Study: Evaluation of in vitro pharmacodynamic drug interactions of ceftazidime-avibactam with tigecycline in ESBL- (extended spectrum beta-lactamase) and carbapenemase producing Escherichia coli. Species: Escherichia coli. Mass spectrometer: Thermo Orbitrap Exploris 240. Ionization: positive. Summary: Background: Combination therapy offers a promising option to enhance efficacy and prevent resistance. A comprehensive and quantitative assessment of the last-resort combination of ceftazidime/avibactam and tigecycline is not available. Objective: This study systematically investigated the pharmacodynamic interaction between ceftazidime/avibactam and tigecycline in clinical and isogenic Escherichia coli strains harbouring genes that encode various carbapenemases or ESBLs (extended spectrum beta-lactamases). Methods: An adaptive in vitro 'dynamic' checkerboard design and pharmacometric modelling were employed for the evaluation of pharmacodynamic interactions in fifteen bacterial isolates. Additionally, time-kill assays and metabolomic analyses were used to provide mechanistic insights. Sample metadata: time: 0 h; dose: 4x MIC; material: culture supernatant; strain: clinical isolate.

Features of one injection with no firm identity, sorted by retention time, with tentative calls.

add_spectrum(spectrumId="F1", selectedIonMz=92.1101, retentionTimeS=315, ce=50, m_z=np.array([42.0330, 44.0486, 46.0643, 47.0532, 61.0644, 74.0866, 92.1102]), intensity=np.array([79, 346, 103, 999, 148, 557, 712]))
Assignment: Mass differences fit C2H7N to 47.0532.

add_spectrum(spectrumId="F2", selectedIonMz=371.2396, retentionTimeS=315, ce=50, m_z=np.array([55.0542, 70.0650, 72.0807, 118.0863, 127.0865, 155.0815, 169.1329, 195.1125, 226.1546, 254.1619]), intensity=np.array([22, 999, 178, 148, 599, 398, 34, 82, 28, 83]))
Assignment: Formula candidates: C16H31N6O4+ (100% of fragment height). The first would be C16H30N6O4 as [M+H]+. Assuming C16H31N6O4+: fragment formulas: 254.1619 C11H20N5O2+, 195.1125 C10H15N2O2+, 155.0815 C7H11N2O2+, 127.0865 C6H11N2O+, 118.0863 C5H12NO2+, 72.0807 C4H10N+, 70.0650 C4H8N+. The spectrum may be mixed.

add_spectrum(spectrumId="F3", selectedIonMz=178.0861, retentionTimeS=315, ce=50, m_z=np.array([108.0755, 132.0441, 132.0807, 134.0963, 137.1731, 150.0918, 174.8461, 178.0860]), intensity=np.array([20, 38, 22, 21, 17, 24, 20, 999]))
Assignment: C10H12NO2+; most likely C10H11NO2 as [M+H]+. No structure assigned. Confidence 0.71.
Annotated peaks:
- 132.0441: C8H6NO+ loss of C2H6O
- 132.0807: C9H10N+ loss of CH2O2
- 134.0963: C9H12N+ loss of CO2
- 150.0918: C9H12NO+ loss of CO
- 178.0860: C10H12NO2+ (precursor)
Possible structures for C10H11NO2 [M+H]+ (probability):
- CC1CCc2c(C(=O)O)cncc21: 0.14
- Cc1cc(C(=O)O)c2c(n1)CCC2: 0.05
- 1-ethoxyindol-6-ol, CCOn1ccc2ccc(O)cc21: 0.03
- not listed: 0.78
